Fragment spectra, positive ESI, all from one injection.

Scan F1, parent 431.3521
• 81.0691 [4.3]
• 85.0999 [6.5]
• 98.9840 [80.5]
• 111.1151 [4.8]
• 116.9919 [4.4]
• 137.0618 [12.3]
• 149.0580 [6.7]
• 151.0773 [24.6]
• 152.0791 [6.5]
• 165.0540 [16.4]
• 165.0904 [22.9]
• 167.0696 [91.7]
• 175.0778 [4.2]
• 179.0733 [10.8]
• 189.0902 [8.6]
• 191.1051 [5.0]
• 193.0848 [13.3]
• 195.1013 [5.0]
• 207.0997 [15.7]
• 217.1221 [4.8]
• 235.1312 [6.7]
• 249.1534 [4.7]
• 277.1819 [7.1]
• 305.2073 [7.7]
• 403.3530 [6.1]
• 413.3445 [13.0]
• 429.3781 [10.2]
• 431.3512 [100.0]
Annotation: Composition C28H47O3+; not identified further. A better scan would help confirm this. Observed at 485 s.

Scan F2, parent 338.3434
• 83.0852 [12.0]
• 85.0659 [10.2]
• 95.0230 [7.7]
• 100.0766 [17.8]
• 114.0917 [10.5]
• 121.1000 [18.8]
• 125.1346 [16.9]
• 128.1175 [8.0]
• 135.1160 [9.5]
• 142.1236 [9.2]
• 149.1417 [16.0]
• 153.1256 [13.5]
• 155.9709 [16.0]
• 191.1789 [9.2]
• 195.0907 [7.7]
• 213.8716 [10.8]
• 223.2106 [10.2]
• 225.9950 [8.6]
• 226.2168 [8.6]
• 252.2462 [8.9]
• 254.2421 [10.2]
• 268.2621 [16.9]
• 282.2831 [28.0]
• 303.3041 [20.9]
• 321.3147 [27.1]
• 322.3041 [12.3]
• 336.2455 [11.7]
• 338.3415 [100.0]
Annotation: Ion formula probably C22H44NO+. A better scan would help confirm this. Observed at 482 s.

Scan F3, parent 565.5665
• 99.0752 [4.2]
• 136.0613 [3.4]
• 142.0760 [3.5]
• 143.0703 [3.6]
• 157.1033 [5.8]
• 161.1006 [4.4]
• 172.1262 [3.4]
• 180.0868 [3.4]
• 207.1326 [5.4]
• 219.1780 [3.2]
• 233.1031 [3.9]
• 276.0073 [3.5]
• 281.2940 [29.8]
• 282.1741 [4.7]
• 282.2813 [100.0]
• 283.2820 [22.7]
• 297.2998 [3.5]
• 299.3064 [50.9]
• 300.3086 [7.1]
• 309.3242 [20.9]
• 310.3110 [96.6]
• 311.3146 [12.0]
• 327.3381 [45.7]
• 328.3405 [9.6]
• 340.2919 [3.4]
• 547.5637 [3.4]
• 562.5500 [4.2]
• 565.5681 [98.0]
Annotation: Composition C36H73N2O2+; not identified further. Class: Fatty Acyls. A better scan would help confirm this. Observed at 474 s.
Peak assignments: 281.2940 C18H37N2+ | 299.3064 C18H39N2O+ | 309.3242 C20H41N2+ | 310.3110 C20H40NO+ | 327.3381 C20H43N2O+ | 565.5681 C36H73N2O2+ precursor

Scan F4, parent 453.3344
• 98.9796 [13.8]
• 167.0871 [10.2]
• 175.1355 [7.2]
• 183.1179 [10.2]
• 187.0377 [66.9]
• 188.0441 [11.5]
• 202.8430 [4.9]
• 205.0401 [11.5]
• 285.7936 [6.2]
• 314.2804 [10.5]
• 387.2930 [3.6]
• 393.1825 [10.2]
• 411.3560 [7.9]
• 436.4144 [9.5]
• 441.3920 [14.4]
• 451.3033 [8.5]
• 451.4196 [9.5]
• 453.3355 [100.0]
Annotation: Ion formula probably C30H45O3+. A better scan would help confirm this. Observed at 478 s.

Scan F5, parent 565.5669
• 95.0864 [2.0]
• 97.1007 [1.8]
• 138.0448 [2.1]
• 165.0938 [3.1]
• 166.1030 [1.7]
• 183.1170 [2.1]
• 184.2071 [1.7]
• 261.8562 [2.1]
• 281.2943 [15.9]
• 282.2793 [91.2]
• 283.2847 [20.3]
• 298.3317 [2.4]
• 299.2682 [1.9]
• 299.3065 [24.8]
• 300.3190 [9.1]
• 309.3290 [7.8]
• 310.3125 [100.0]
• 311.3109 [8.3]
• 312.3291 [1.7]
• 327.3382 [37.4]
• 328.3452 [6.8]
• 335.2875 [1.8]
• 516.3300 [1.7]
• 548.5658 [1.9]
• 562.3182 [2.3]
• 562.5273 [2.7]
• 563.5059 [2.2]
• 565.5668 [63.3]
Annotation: Composition C36H73N2O2+; not identified further. Class: Fatty Acyls. A better scan would help confirm this. Observed at 476 s.
Peak assignments: 281.2943 C18H37N2+ | 282.2793 C18H36NO+ | 299.3065 C18H39N2O+ | 327.3382 C20H43N2O+ | 565.5668 C36H73N2O2+ precursor

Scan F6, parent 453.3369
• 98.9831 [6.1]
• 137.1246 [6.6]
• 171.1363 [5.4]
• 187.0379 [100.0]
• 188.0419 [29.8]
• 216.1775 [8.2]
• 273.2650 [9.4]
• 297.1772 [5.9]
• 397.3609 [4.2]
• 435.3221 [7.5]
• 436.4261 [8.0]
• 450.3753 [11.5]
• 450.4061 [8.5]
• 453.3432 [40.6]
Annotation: Ion formula probably C30H45O3+. Observed at 479 s.
Peak assignments: 187.0379 C11H7O3+

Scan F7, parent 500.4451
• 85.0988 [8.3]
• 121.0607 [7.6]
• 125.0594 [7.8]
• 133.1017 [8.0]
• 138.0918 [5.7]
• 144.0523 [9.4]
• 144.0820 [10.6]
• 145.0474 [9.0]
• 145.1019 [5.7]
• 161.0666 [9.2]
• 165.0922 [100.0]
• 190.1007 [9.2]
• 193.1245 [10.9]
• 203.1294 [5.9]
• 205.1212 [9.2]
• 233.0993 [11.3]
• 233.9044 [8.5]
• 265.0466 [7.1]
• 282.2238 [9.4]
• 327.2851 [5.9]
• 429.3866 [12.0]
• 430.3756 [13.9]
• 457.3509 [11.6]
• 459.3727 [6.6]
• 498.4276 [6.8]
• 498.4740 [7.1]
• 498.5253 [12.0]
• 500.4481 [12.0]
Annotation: No annotation. Observed at 490 s.

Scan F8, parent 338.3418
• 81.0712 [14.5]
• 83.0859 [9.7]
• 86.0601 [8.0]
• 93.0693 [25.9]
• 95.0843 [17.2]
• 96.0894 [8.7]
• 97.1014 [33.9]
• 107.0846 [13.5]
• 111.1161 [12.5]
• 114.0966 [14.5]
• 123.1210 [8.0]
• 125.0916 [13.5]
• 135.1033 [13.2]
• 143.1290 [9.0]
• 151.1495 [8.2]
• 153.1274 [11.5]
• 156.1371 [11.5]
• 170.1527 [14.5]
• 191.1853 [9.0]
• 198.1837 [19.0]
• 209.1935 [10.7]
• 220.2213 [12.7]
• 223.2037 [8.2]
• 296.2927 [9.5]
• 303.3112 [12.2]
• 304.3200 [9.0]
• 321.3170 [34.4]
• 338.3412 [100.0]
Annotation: Likely the lipid FA 22:1 amide (C22H43NO, [M+H]+). Observed at 489 s.

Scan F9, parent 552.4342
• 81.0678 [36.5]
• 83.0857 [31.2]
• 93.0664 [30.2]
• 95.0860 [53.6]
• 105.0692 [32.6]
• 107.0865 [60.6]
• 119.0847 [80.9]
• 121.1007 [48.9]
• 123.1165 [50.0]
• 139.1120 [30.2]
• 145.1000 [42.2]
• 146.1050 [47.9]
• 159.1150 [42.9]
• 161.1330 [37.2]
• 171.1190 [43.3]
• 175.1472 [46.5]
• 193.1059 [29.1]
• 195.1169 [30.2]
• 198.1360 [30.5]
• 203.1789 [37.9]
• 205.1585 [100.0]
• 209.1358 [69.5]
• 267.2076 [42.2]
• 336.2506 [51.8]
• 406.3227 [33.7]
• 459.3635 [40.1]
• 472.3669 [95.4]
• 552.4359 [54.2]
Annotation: Not annotated. Observed at 474 s.

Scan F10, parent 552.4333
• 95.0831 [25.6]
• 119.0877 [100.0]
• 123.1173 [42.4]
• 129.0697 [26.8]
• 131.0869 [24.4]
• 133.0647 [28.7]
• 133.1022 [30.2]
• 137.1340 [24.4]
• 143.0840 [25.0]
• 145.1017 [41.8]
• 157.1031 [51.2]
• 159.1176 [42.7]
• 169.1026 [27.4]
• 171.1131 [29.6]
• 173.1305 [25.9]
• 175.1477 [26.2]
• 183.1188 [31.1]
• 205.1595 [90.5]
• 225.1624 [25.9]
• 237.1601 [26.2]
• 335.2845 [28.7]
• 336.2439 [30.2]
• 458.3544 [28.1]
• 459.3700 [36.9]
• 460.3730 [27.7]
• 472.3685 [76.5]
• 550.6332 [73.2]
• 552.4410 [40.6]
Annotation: Unknown. Observed at 485 s.

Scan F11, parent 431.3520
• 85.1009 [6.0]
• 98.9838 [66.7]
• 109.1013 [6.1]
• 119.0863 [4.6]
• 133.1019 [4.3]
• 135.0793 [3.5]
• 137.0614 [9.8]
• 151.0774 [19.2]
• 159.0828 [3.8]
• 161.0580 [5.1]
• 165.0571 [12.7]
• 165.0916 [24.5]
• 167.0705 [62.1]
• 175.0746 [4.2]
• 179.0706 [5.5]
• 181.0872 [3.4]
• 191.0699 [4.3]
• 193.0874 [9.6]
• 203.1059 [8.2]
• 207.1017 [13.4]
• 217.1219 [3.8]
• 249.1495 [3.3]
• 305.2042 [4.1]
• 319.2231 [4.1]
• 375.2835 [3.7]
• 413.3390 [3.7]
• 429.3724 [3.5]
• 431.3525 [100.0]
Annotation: Ion formula probably C28H47O3+. A better scan would help confirm this. Observed at 482 s.

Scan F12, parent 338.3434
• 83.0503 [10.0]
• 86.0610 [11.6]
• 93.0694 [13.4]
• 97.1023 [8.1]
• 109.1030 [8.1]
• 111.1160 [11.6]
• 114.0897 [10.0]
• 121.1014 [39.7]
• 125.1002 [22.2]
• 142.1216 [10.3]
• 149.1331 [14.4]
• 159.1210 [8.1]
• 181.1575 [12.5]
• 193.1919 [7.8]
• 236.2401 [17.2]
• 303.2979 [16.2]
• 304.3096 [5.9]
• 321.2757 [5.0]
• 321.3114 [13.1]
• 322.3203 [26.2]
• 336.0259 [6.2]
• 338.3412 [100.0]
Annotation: Composition C22H44NO+; not identified further. A better scan would help confirm this. Observed at 481 s.

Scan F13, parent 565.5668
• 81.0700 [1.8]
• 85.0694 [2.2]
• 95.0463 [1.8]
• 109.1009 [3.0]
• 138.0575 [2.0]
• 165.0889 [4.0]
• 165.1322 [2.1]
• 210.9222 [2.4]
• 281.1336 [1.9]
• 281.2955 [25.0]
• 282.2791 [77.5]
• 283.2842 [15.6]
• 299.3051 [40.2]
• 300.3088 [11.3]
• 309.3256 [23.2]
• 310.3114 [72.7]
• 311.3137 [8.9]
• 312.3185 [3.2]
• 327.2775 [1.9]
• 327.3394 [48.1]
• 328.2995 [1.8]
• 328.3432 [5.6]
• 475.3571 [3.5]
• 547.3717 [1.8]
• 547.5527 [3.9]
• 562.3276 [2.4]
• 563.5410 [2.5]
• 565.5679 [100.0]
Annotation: Likely N-[2-(hexadecanoylamino)ethyl]octadecanamide, CCCCCCCCCCCCCCCCCC(=O)NCCNC(=O)CCCCCCCCCCCCCCC or a close isomer (C36H72N2O2, [M+H]+). Observed at 475 s.
Possible structures for C36H72N2O2 [M+H]+ (probability): N-[2-(hexadecanoylamino)ethyl]octadecanamide, CCCCCCCCCCCCCCCCCC(=O)NCCNC(=O)CCCCCCCCCCCCCCC 0.72 | something else 0.28
Peak assignments: 281.2955 C18H37N2+ | 282.2791 C18H36NO+ | 299.3051 C18H39N2O+ | 309.3256 C20H41N2+ | 310.3114 C20H40NO+ | 547.5527 C36H71N2O+ (loss of H2O) | 565.5679 C36H73N2O2+ precursor

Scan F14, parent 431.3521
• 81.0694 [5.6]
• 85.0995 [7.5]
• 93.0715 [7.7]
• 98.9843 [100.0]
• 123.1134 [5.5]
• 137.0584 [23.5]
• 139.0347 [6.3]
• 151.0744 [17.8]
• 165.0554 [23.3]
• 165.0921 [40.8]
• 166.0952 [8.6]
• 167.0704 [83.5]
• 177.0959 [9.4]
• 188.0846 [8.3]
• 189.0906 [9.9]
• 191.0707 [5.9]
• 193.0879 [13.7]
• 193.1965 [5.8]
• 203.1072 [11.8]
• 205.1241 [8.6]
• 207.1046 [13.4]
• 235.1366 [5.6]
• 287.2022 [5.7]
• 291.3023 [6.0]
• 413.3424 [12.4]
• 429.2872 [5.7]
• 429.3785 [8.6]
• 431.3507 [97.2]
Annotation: Ion formula probably C28H47O3+. A better scan would help confirm this. Observed at 483 s.

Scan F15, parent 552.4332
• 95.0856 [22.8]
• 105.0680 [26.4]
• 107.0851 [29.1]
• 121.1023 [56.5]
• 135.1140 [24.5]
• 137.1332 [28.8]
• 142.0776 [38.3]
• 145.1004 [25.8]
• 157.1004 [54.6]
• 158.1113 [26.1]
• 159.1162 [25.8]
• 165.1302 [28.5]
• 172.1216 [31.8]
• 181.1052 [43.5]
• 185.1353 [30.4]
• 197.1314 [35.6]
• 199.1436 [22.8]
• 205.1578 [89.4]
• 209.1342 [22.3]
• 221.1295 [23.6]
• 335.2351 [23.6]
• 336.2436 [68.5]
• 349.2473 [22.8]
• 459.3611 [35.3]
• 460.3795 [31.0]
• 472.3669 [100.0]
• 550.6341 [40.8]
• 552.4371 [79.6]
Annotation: No annotation. Observed at 475 s.

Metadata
Instrument: maXis
Study design: Fecal swab extracts from citizen-science participants were profiled by untargeted LC-MS/MS. The design compares people who reported no antibiotic use in the past year with those who used antibiotics recently.
Sample: run type: blank; method: RP C18 LC-MS/MS positive, maXis qTOF
Study: AMG 500 antibiotics 09222016
